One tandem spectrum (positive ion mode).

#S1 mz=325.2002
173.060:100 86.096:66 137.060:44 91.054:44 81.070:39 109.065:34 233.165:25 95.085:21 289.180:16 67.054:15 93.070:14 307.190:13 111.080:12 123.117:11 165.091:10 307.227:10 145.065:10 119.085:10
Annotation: Mass differences fit H2O to 307.190, 2 H2O to 289.180. Small ions: 123.117 C9H15+, 119.085 C9H11+, 111.080 C7H11O+, 109.065 C7H9O+, 95.085 C7H11+, 93.070 C7H9+, 91.054 C7H7+, 86.096 C5H12N+, 81.070 C6H9+, 67.054 C5H7+. Retention 4.3 min.

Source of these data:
Sample origin: Alternaria
Instrument: Q Exactive
Time: 3 weeks
Extract: ethyl acetate
Material: fungal culture extract
Method: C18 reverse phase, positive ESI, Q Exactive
Title: Chemical and Genetic Fungal Diversity
MassIVE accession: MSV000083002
